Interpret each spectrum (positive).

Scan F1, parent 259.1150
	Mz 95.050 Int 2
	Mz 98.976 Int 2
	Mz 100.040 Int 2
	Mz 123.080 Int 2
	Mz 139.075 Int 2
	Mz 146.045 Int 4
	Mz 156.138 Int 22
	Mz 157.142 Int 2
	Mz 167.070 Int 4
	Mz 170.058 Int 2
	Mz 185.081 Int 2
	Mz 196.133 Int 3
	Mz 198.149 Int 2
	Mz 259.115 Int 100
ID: Tentative composition C10H20NaO6+. May be an in-source fragment. Observed at 1.7 min.

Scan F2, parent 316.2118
	Mz 81.070 Int 5 (C6H9+)
	Mz 84.081 Int 3
	Mz 102.092 Int 100 (C5H12NO+)
	Mz 103.095 Int 7
	Mz 115.039 Int 4 (C5H7O3+)
	Mz 116.071 Int 4
	Mz 123.117 Int 22 (C9H15+)
	Mz 128.107 Int 4 (C7H14NO+)
	Mz 170.057 Int 5
	Mz 185.081 Int 5 (C9H13O4+)
	Mz 197.081 Int 4
	Mz 200.103 Int 7
	Mz 263.091 Int 8
	Mz 316.211 Int 53 (C16H30NO5+ precursor)
ID: Likely formula C16H29NO5 ([M+H]+, ion C16H30NO5+). Observed at 1.8 min.
Possible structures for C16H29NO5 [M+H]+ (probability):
COC(=O)CCC(=O)OCCN1C(C)(C)CC(O)CC1(C)C, p=0.13
none of these, p=0.87

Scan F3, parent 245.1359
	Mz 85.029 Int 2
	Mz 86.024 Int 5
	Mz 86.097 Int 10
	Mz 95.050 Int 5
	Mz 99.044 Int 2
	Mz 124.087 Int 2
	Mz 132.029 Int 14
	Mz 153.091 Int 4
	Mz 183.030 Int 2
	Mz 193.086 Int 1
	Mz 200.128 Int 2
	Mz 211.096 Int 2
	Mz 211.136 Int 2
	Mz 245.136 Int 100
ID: Low-mass fragments fit 124.087 C6H10N3+, 86.097 C5H12N+. Commonly read as 86.097 (leucine or isoleucine immonium), though other structures fit. Observed at 1.8 min.

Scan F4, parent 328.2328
	Mz 87.045 Int 100 (C4H7O2+)
	Mz 89.060 Int 34 (C4H9O2+)
	Mz 103.040 Int 6
	Mz 116.071 Int 8
	Mz 131.072 Int 8
	Mz 133.086 Int 24
	Mz 139.039 Int 7 (C7H7O3+)
	Mz 175.096 Int 31 (C8H15O4+)
	Mz 177.115 Int 8
	Mz 197.081 Int 5
	Mz 200.106 Int 11
	Mz 263.149 Int 12
	Mz 283.175 Int 32 (C12H27O7+ loss of C2H7N)
	Mz 284.179 Int 5
ID: Likely formula C14H30O7 ([M+NH4]+, ion C14H34NO7+). Likely class: Organooxygen compounds. Observed at 1.8 min.
Possible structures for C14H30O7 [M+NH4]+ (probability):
CCOCCOCCOCCOCCOCCOCCO, p=0.30
2-[2-[2-[2-(2,2-diethoxyethoxy)ethoxy]ethoxy]ethoxy]ethanol, CCOC(COCCOCCOCCOCCO)OCC, p=0.03
none of these, p=0.67

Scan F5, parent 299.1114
	Mz 81.034 Int 17 (C5H5O+)
	Mz 89.060 Int 100 (C4H9O2+)
	Mz 133.086 Int 65
	Mz 177.112 Int 22
	Mz 182.057 Int 12 (C9H10O4+•)
	Mz 194.057 Int 14 (C10H10O4+•)
	Mz 197.081 Int 32 (C10H13O4+)
	Mz 221.080 Int 11 (C12H13O4+ loss of C2H6O3)
	Mz 251.095 Int 11
	Mz 263.091 Int 48 (C14H15O5+ loss of 2 H2O)
	Mz 264.095 Int 10
	Mz 281.106 Int 12
	Mz 283.175 Int 60
	Mz 299.115 Int 32 (C14H19O7+ precursor)
ID: Likely formula C14H18O7 ([M+H]+, ion C14H19O7+). Observed at 1.8 min.

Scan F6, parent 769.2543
	Mz 123.044 Int 48 (C7H7O2+)
	Mz 124.047 Int 3
	Mz 139.039 Int 100 (C7H7O3+)
	Mz 140.042 Int 8
	Mz 147.044 Int 12 (C9H7O2+)
	Mz 151.039 Int 4
	Mz 153.055 Int 7 (C8H9O3+)
	Mz 165.055 Int 23 (C9H9O3+)
	Mz 185.081 Int 59 (C9H13O4+)
	Mz 186.084 Int 5
	Mz 207.065 Int 7 (C11H11O4+)
	Mz 291.086 Int 45 (C15H15O6+)
	Mz 292.089 Int 9
	Mz 397.147 Int 16
ID: Tentative composition C35H45O19+. Observed at 1.8 min.

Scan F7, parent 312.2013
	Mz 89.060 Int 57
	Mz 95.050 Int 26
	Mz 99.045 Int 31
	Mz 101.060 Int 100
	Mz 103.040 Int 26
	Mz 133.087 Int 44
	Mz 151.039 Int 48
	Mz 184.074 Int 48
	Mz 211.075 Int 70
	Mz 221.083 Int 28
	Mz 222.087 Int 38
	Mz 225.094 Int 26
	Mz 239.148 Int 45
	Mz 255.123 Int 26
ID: Low-mass fragments fit 101.060 C5H9O2+, 89.060 C4H9O2+. Commonly read as 89.060 (polyethylene glycol unit), though other structures fit. Observed at 1.8 min.

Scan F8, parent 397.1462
	Mz 86.098 Int 1
	Mz 104.108 Int 2
	Mz 167.070 Int 12 (C9H11O3+)
	Mz 184.073 Int 3 (C9H12O4+•)
	Mz 185.045 Int 4 (C8H9O5+)
	Mz 185.083 Int 1
	Mz 219.067 Int 1
	Mz 234.086 Int 11 (C11H15NaO4+•)
	Mz 235.093 Int 13 (C11H16NaO4+)
	Mz 236.097 Int 2
	Mz 345.135 Int 1
	Mz 366.134 Int 1
	Mz 367.142 Int 1
	Mz 397.146 Int 100 (C17H26NaO9+ precursor)
ID: Likely formula C17H26O9 ([M+Na]+, ion C17H26NaO9+). Observed at 1.8 min.
Possible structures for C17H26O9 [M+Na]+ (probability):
Dihydrosyringin, COc1cc(CCCO)cc(OC)c1OC1OC(CO)C(O)C(O)C1O, p=0.25
none of these, p=0.75

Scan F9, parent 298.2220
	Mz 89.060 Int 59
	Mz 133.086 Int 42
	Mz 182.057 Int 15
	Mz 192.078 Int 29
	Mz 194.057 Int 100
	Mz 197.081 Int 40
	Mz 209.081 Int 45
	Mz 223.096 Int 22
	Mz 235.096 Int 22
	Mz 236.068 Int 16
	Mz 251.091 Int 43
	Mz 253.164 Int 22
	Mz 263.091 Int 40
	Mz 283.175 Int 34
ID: Composition C13H32NO6+; not identified further. This scan alone may not settle the call. Some main peaks are unassigned, so the spectrum may be mixed. Observed at 1.8 min.

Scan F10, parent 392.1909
	Mz 107.049 Int 10 (C7H7O+)
	Mz 135.080 Int 7 (C9H11O+)
	Mz 149.023 Int 55 (C8H5O3+)
	Mz 150.027 Int 10
	Mz 163.075 Int 34 (C10H11O2+)
	Mz 164.079 Int 5
	Mz 167.034 Int 6 (C8H7O4+)
	Mz 167.070 Int 64 (C9H11O3+)
	Mz 168.073 Int 7
	Mz 195.101 Int 36 (C11H15O3+)
	Mz 196.105 Int 4
	Mz 213.112 Int 100 (C11H17O4+)
	Mz 214.115 Int 14
	Mz 231.065 Int 4
ID: Tentatively Dihydrosyringin, COc1cc(CCCO)cc(OC)c1OC1OC(CO)C(O)C(O)C1O or a related isomer (C17H26O9, [M+NH4]+). Likely class: Organooxygen compounds. Observed at 1.8 min.
Possible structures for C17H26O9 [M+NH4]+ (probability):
Dihydrosyringin, COc1cc(CCCO)cc(OC)c1OC1OC(CO)C(O)C(O)C1O, p=0.62
none of these, p=0.38

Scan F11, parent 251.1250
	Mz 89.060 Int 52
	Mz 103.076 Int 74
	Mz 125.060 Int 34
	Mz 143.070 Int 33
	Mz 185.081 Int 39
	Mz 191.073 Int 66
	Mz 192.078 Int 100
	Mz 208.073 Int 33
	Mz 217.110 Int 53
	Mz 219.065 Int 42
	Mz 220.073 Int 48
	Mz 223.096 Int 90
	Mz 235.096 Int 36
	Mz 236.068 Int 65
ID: Low-mass fragments fit 125.060 C7H9O2+, 103.076 C5H11O2+, 89.060 C4H9O2+. Commonly read as 89.060 (polyethylene glycol unit), though other structures fit. Observed at 1.8 min.

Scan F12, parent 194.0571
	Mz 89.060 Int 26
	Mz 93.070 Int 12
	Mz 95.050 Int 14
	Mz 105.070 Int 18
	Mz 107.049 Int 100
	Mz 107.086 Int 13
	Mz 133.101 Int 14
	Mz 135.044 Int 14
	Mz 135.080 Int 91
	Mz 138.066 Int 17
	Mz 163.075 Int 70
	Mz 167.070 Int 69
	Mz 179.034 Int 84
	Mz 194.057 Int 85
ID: Low-mass fragments fit 138.066 C6H8N3O+, 95.050 C6H7O+, 89.060 C4H9O2+. Commonly read as 89.060 (polyethylene glycol unit), though other structures fit. Observed at 1.9 min.

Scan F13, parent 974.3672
	Mz 97.030 Int 5
	Mz 115.039 Int 8 (C5H7O3+)
	Mz 133.050 Int 6 (C5H9O4+)
	Mz 153.057 Int 10 (C11H7N+•)
	Mz 185.081 Int 100 (C9H13O4+)
	Mz 186.084 Int 9
	Mz 194.057 Int 5
	Mz 197.084 Int 6
	Mz 209.081 Int 22 (C11H13O4+)
	Mz 227.091 Int 15 (C11H15O5+)
	Mz 263.091 Int 6 (C14H15O5+)
	Mz 281.102 Int 18 (C14H17O6+)
	Mz 317.122 Int 6 (C14H21O8+)
	Mz 498.149 Int 7 (C36H20NO2+)
ID: Tentative composition C40H64NO26+. Observed at 1.9 min.

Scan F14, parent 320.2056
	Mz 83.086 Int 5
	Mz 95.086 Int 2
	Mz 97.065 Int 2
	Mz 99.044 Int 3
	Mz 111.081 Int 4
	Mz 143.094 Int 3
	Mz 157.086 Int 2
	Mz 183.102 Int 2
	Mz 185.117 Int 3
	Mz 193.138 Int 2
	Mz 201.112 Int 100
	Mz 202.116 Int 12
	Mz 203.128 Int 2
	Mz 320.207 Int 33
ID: Tentative formulas, best first: C15H30NO6+ (score 0.43, explains 79%). Observed at 1.9 min.

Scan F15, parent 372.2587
	Mz 87.045 Int 69 (C4H7O2+)
	Mz 89.060 Int 100 (C4H9O2+)
	Mz 103.039 Int 56 (C4H7O3+)
	Mz 103.076 Int 7 (C5H11O2+)
	Mz 131.070 Int 21 (C6H11O3+)
	Mz 133.086 Int 80
	Mz 147.065 Int 8 (C6H11O4+)
	Mz 177.112 Int 23 (C8H17O4+)
	Mz 219.122 Int 10
	Mz 279.143 Int 8
	Mz 283.175 Int 6 (C12H27O7+ loss of C4H11NO)
	Mz 327.201 Int 80 (C14H31O8+ loss of C2H7N)
	Mz 328.203 Int 14
	Mz 372.258 Int 13 (C16H38NO8+ precursor)
ID: Likely formula C16H34O8 ([M+NH4]+, ion C16H38NO8+). Likely class: Organooxygen compounds. Observed at 1.9 min.
Possible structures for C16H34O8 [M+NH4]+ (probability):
CCOCCOCCOCCOCCOCCOCCOCCO, p=0.30
CCC(O)COCCOCCOCCOCCOCCOCCO, p=0.05
none of these, p=0.65

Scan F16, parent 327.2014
	Mz 87.045 Int 4
	Mz 89.060 Int 100 (C4H9O2+)
	Mz 90.063 Int 5
	Mz 103.039 Int 4
	Mz 107.049 Int 4 (C7H7O+)
	Mz 133.086 Int 67
	Mz 134.089 Int 6
	Mz 177.112 Int 15 (C8H17O4+)
	Mz 211.075 Int 27
	Mz 229.155 Int 3
	Mz 253.086 Int 7
	Mz 283.175 Int 18 (C12H27O7+ loss of C2H4O)
	Mz 309.163 Int 3
	Mz 311.127 Int 3
ID: [M+H]+ of C14H30O8; probably heptaethylene glycol, OCCOCCOCCOCCOCCOCCOCCO or a near isomer. Observed at 1.9 min.
Possible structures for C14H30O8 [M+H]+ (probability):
heptaethylene glycol, OCCOCCOCCOCCOCCOCCOCCO, p=0.49
none of these, p=0.51

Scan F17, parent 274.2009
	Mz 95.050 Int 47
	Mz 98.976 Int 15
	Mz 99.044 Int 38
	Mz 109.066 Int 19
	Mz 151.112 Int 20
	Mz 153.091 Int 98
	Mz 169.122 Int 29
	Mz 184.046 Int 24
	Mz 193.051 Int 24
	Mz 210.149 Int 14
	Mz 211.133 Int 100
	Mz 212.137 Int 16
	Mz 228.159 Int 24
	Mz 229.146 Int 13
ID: Tentative composition C14H28NO4+. Observed at 2.0 min.

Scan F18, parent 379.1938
	Mz 123.043 Int 1
	Mz 347.167 Int 100 (C21H20FN4+ loss of CH4O)
	Mz 348.171 Int 20
	Mz 349.172 Int 3
	Mz 361.183 Int 1
	Mz 379.193 Int 75 (C22H24FN4O+ precursor)
ID: Tentative composition C22H24FN4O+. Observed at 2.0 min.

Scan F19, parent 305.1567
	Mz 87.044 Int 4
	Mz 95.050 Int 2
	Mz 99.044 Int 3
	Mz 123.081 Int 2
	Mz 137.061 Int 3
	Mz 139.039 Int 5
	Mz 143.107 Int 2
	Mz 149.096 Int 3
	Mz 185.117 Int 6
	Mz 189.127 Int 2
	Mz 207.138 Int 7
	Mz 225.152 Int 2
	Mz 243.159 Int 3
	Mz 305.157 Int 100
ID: Tentative composition C12H26NaO7+. This ion alone may not settle the call. Observed at 2.0 min.

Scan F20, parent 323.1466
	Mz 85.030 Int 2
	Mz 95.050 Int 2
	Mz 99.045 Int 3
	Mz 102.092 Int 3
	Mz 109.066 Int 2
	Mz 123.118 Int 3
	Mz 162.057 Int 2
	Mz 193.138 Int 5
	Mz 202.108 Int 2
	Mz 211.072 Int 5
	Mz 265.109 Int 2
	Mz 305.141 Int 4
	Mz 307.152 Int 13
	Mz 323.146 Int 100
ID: Tentative composition C15H24NaO6+. Observed at 2.0 min.

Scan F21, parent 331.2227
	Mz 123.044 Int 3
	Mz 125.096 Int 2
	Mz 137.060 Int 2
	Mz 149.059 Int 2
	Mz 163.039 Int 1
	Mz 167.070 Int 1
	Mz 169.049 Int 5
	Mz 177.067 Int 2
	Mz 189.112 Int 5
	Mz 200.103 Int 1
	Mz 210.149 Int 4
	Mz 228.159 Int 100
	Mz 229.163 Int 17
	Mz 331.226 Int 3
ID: Tentative formulas, best first: C16H31N2O5+ (score 0.31, explains 77%). Observed at 2.0 min.

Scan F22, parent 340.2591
	Mz 87.045 Int 4 (C4H7O2+)
	Mz 89.060 Int 5
	Mz 96.081 Int 20 (C6H10N+)
	Mz 113.108 Int 10 (C6H13N2+)
	Mz 114.091 Int 25 (C6H12NO+)
	Mz 133.087 Int 4
	Mz 209.165 Int 54 (C12H21N2O+)
	Mz 210.168 Int 8
	Mz 226.191 Int 6 (C12H24N3O+)
	Mz 227.175 Int 24 (C12H23N2O2+)
	Mz 297.191 Int 6
	Mz 322.248 Int 99 (C18H32N3O2+ loss of H2O)
	Mz 323.251 Int 25
	Mz 340.259 Int 100 (C18H34N3O3+ precursor)
ID: [M+H]+ of C18H33N3O3, probably O=C1CCCCCNC(=O)CCCCCNC(=O)CCCCCN1. Observed at 2.0 min.
Possible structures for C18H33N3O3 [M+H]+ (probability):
O=C1CCCCCNC(=O)CCCCCNC(=O)CCCCCN1, p=0.73
none of these, p=0.27

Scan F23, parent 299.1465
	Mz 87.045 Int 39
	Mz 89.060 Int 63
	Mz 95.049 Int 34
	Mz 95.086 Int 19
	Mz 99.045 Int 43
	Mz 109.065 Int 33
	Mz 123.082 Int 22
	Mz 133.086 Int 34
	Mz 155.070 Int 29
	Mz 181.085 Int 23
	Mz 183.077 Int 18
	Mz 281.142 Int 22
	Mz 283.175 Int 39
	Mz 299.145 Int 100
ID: Low-mass fragments fit 109.065 C7H9O+, 95.086 C7H11+, 95.049 C6H7O+, 89.060 C4H9O2+, 87.045 C4H7O2+. Commonly read as 89.060 (polyethylene glycol unit), though other structures fit. Observed at 2.0 min.

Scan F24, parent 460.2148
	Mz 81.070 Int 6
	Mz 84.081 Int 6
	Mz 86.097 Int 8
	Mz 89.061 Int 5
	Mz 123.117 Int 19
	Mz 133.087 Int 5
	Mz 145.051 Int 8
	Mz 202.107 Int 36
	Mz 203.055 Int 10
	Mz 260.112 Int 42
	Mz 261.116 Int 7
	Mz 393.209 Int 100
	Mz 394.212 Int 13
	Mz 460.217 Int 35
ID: Low-mass fragments fit 145.051 C7H5N4+, 123.117 C9H15+, 86.097 C5H12N+, 84.081 C5H10N+, 81.070 C6H9+. Observed at 2.0 min.

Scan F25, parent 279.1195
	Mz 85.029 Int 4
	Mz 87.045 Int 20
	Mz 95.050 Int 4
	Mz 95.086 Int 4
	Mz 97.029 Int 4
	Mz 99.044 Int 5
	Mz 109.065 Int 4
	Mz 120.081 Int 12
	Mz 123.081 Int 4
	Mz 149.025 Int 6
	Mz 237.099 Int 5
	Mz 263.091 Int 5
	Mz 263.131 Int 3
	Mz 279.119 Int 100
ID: Low-mass fragments fit 123.081 C8H11O+, 109.065 C7H9O+, 99.044 C5H7O2+, 97.029 C5H5O2+, 95.086 C7H11+, 95.050 C6H7O+, 87.045 C4H7O2+, 85.029 C4H5O2+. Observed at 2.1 min.

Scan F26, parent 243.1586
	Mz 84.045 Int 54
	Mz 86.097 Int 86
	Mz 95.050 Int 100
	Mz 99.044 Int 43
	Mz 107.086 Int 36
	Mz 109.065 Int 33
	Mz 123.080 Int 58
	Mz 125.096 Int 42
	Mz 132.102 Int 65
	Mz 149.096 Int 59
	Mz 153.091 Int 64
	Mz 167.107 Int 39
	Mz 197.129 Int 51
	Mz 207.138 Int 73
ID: Precursor loses 2 H2O to 207.138. Low-mass fragments fit 125.096 C8H13O+, 123.080 C8H11O+, 109.065 C7H9O+, 107.086 C8H11+, 99.044 C5H7O2+, 95.050 C6H7O+, 86.097 C5H12N+. Commonly read as 86.097 (leucine or isoleucine immonium), though other structures fit. Observed at 2.1 min.

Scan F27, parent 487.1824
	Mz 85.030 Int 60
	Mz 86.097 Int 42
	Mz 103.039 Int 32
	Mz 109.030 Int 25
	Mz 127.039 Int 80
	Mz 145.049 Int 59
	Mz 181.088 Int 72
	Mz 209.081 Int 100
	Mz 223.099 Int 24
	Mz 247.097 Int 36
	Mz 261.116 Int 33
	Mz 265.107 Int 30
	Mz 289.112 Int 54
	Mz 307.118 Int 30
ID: Low-mass fragments fit 127.039 C6H7O3+, 103.039 C4H7O3+, 86.097 C5H12N+. Commonly read as 86.097 (leucine or isoleucine immonium), though other structures fit. Observed at 2.1 min.

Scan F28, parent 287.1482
	Mz 107.049 Int 29 (C7H7O+)
	Mz 123.044 Int 10 (C7H7O2+)
	Mz 135.044 Int 6 (C8H7O2+)
	Mz 135.080 Int 15 (C9H11O+)
	Mz 163.075 Int 52
	Mz 164.079 Int 7
	Mz 167.070 Int 100 (C9H11O3+)
	Mz 168.073 Int 11
	Mz 193.086 Int 6 (C11H13O3+ loss of C3H10O3)
	Mz 195.101 Int 41 (C11H15O3+ loss of C3H8O3)
	Mz 196.105 Int 6
	Mz 211.096 Int 8 (C11H15O4+ loss of C3H8O2)
	Mz 213.112 Int 40 (C11H17O4+ loss of C3H6O2)
	Mz 214.115 Int 6
ID: Likely formula C14H22O6 ([M+H]+, ion C14H23O6+). Observed at 2.1 min.
Possible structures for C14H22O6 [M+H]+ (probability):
COc1cc(CCCO)cc(OC)c1OC(CO)CO, p=0.14
none of these, p=0.86

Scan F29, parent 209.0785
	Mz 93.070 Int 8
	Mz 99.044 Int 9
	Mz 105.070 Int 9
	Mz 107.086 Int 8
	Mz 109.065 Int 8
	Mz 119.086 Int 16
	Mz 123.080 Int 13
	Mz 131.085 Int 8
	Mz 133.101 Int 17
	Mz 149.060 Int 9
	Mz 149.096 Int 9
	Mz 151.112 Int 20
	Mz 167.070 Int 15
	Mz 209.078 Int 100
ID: Low-mass fragments fit 123.080 C8H11O+, 109.065 C7H9O+, 107.086 C8H11+, 99.044 C5H7O2+, 93.070 C7H9+. Observed at 2.1 min.

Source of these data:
Listed for the study as a whole: Homo sapiens, environmental samples
MS platform: Orbitrap (Q-Exactive)
Preparation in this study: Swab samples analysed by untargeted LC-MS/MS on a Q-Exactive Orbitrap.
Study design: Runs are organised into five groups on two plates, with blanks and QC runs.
Material: swab
